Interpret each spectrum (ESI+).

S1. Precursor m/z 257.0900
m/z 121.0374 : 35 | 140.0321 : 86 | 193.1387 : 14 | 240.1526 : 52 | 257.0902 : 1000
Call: Likely formula C12H14N2O3 ([M+Na]+, ion C12H14N2NaO3+). (p = 0.74). Energy setting: 10.
Annotated peaks: m/z 257.0902 C12H14N2NaO3+ (precursor); m/z 140.0321 C4H7NNaO3+; m/z 121.0374 C4H6N2NaO+

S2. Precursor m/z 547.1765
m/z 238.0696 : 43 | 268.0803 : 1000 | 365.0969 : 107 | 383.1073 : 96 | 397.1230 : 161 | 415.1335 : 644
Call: [M+Na]+ of C21H28N6O10; best candidate, uncertain: COC(=O)NC(C(=O)OC)C(O)Cc1c(C)nc2n(C)c3c(ncn3C3OC(CO)C(O)C3O)c(=O)n12. This ion alone may not settle the call. (p = 0.53). Energy setting: 50.

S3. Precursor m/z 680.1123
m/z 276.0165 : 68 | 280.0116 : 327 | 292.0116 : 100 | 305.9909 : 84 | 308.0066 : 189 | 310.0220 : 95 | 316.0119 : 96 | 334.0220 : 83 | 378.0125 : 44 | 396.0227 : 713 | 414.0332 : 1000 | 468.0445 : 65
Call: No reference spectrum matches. No formula scored well. Energy setting: 20.

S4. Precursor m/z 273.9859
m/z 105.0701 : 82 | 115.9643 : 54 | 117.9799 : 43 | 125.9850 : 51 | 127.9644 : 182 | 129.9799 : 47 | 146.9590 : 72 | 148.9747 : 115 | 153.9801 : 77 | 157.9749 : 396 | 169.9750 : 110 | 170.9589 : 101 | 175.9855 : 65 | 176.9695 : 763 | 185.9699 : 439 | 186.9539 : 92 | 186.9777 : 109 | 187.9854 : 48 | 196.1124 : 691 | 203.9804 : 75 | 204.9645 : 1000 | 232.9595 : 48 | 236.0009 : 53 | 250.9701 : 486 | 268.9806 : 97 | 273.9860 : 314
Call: Reads as inorganic or metal-containing ion. (p = 0.80). Energy setting: 20.

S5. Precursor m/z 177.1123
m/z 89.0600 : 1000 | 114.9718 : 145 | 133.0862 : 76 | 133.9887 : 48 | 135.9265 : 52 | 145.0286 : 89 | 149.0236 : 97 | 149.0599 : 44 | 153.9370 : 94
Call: The ion at 89.0600 would be the monomer if this is a proton-bound dimer. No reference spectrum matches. Candidate ion formulas, none certain: C8H17O4+, score 0.13. By mass alone: 133.0862 C6H13O3+, 89.0600 C4H9O2+. Commonly read as 89.0600 (polyethylene glycol unit), though other structures fit. Energy setting: 20.

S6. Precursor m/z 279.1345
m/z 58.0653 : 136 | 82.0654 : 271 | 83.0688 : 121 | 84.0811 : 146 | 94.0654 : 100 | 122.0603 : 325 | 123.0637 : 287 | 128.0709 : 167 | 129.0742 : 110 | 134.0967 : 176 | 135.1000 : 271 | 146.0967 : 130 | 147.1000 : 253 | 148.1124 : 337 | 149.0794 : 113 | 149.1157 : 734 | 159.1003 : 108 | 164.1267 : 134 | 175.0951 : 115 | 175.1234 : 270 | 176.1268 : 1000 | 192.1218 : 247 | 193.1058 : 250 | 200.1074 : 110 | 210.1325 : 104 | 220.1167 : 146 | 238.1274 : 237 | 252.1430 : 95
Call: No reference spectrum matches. No formula scored well. By mass alone: 148.1124 C10H14N+, 146.0967 C10H12N+, 134.0967 C9H12N+, 128.0709 C6H10NO2+, 122.0603 C7H8NO+, 94.0654 C6H8N+, 84.0811 C5H10N+, 82.0654 C5H8N+, 58.0653 C3H8N+. Energy setting: 25.

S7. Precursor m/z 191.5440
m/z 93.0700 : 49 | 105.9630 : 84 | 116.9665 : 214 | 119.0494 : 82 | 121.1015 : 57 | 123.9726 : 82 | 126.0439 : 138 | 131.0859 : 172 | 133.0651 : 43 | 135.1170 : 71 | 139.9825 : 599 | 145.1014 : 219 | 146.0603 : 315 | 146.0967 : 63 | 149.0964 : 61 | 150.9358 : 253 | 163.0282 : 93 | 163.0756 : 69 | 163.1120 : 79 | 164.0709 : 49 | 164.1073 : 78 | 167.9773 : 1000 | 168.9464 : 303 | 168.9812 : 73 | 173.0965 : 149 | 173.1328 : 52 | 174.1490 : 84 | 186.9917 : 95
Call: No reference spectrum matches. No formula scored well. Energy setting: 20.

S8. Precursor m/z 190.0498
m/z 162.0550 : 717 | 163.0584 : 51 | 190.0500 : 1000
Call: [M+H]+ of C10H7NO3; best candidate, uncertain: Kynurenic acid, O=C(O)c1cc(=O)c2ccccc2[nH]1. Class: Quinolines and derivatives. (p = 0.55). Energy setting: 20.
Candidates for C10H7NO3 [M+H]+, with the chance of each: Kynurenic acid, O=C(O)c1cc(=O)c2ccccc2[nH]1: 0.55; 8-hydroxy-2-quinolinecarboxylic acid, O=C(O)c1ccc2cccc(O)c2n1: 0.05; not listed: 0.40
Annotated peaks: m/z 190.0500 C10H8NO3+ (precursor); m/z 162.0550 C9H8NO2+ loss of CO

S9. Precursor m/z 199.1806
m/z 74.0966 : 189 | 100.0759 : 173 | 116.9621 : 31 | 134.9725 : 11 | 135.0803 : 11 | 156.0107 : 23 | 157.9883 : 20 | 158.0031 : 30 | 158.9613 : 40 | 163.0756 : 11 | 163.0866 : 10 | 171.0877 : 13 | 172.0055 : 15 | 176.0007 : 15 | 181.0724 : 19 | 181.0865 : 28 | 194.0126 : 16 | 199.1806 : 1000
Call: Tentative composition C11H23N2O+. This spectrum alone may not be enough to confirm it. (p = 0.84). Energy setting: 10.
Candidates for C11H22N2O [M+H]+, with the chance of each: 3-cyclohexyl-1,1-diethylurea, CCN(CC)C(=O)NC1CCCCC1: 0.25; 3-(cyclopentylmethyl)-1,1-diethylurea, CCN(CC)C(=O)NCC1CCCC1: 0.03; not listed: 0.72
Annotated peaks: m/z 199.1806 C11H23N2O+ (precursor); m/z 100.0759 C5H10NO+ loss of C6H13N; m/z 74.0966 C4H12N+

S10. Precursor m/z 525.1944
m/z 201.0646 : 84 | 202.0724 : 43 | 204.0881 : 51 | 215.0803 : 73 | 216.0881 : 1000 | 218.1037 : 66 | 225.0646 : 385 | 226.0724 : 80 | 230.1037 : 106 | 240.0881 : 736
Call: [M+H]+ of C21H28N6O10; a weak lead is COC(=O)NC(C(=O)OC)C(O)Cc1c(C)nc2n(C)c3c(ncn3C3OC(CO)C(O)C3O)c(=O)n12 or something close to it. (p = 0.51). Energy setting: 80.
Candidates for C21H28N6O10 [M+H]+, with the chance of each: COC(=O)NC(C(=O)OC)C(O)Cc1c(C)nc2n(C)c3c(ncn3C3OC(CO)C(O)C3O)c(=O)n12: 0.34; not listed: 0.66
Annotated peaks: m/z 240.0881 C12H10N5O+; m/z 230.1037 C11H12N5O+; m/z 226.0724 C11H8N5O+; m/z 225.0646 C11H7N5O+•; m/z 218.1037 C10H12N5O+; m/z 216.0881 C10H10N5O+; m/z 204.0881 C9H10N5O+; m/z 202.0724 C9H8N5O+

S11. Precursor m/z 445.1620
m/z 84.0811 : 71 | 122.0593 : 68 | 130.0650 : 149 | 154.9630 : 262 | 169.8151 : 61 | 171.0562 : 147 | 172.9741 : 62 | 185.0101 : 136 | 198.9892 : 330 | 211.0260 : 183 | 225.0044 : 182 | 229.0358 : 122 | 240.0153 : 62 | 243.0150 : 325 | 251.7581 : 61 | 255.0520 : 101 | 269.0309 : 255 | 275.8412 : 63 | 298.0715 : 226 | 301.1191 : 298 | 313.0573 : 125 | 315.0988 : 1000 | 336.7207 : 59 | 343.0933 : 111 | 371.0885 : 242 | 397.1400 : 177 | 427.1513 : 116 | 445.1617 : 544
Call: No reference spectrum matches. No formula scored well. Losses from the precursor: H2O to 427.1513. By mass alone: 130.0650 C9H8N+, 84.0811 C5H10N+. Energy setting: 50.

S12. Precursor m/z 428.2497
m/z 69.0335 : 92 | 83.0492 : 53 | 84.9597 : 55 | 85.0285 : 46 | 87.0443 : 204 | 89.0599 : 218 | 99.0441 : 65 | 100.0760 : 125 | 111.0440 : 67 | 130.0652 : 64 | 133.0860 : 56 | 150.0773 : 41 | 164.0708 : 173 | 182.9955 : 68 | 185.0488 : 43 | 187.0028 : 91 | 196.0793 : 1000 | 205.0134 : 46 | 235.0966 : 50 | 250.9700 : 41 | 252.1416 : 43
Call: Ion formula C18H38NO10+; adduct and structure open. This ion alone may not settle the call. Energy setting: 40.

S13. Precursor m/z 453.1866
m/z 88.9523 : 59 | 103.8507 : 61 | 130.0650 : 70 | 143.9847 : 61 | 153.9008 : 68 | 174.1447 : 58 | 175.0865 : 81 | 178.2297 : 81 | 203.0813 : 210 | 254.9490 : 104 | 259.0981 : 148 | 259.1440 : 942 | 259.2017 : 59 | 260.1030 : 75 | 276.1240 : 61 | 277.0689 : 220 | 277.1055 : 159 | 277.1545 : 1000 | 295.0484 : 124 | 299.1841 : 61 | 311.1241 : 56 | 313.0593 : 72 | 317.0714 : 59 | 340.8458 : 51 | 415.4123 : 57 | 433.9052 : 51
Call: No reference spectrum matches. No formula scored well. Losses from the precursor: C6H8O6 to 277.1545. By mass alone: 130.0650 C9H8N+. Energy setting: 30.

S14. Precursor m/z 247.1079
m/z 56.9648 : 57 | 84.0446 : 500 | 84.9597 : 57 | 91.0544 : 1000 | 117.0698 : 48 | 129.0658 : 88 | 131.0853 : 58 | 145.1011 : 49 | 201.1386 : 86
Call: Likely formula C13H14N2O3 ([M+H]+, ion C13H15N2O3+). Class: Carboxylic acids and derivatives. This scan alone may not settle the call. (p = 0.87). Energy setting: 40.
Candidates, with the chance of each: Antineoplaston A10, O=C1CCC(NC(=O)Cc2ccccc2)C(=O)N1 as [M+H]+: 0.28; O=C1CCC(NC(=O)C2=CCC=CC=C2)C(=O)N1 as [M+H]+: 0.04; Phenylacetylglutamine, NC(=O)CCC(NC(=O)Cc1ccccc1)C(=O)O as [M+H-H2O]+: 0.03; not listed: 0.65
Annotated peaks: m/z 145.1011 C11H13+; m/z 131.0853 C10H11+; m/z 129.0658 C5H9N2O2+; m/z 117.0698 C9H9+; m/z 91.0544 C7H7+; m/z 84.0446 C4H6NO+

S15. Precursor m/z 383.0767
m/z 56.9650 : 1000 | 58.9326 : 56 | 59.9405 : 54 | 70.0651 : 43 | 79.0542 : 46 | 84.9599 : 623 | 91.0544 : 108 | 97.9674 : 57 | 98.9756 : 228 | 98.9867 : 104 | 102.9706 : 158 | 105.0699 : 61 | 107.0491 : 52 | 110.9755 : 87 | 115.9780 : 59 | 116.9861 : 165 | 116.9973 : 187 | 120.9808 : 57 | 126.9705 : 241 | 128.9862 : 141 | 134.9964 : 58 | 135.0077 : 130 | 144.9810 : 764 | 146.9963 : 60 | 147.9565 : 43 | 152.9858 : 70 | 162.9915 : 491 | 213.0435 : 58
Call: Reads as inorganic or metal-containing ion. (p = 0.65). Energy setting: 80.

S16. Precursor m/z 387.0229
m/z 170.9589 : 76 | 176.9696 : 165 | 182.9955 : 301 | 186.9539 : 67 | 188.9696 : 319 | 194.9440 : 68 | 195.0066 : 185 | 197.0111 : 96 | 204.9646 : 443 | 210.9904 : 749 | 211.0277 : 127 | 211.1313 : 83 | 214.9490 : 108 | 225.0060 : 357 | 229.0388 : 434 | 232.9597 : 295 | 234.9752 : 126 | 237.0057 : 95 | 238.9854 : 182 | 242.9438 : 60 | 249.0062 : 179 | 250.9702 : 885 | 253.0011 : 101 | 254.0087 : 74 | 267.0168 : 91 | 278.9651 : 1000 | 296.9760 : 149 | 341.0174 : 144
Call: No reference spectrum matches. Candidate ion formulas, none certain: C10H14N4NaO7P2+, score 0.35. Losses from the precursor: CH2O2 to 341.0174, C6H8O6 to 210.9904. Energy setting: 20.

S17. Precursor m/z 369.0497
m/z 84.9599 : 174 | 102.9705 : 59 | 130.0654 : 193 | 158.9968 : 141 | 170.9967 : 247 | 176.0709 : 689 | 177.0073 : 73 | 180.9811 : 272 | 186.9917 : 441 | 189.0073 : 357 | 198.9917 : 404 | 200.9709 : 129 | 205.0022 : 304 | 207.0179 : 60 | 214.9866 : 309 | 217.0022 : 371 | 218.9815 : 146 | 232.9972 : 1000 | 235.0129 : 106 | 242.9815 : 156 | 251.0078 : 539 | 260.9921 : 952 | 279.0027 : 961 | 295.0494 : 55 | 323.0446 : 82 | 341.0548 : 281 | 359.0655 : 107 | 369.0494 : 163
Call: Reads as metal adduct ion. (p = 0.60). Energy setting: 20.

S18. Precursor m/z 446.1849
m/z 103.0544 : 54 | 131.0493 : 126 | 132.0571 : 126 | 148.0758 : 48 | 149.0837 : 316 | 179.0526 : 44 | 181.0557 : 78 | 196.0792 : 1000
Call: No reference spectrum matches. Candidate ion formulas, none certain: C20H32NO8S+, score 0.80. Assuming C20H32NO8S+: main product ions: 196.0792 C10H14NOS+, 179.0526 C10H11OS+, 131.0493 C9H7O+, 103.0544 C8H7+. Energy setting: 60.

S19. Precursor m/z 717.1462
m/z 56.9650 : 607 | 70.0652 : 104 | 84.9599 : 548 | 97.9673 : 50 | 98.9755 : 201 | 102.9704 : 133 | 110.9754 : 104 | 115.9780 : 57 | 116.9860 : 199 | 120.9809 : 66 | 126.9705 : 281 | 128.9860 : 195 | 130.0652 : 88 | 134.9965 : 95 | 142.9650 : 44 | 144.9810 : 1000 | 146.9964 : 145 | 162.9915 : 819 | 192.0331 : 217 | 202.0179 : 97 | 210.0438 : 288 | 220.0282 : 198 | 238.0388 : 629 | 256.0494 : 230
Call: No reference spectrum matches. No formula scored well. By mass alone: 130.0652 C9H8N+, 70.0652 C4H8N+. Energy setting: 80.

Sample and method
Species named by the depositors: Homo sapiens
Title: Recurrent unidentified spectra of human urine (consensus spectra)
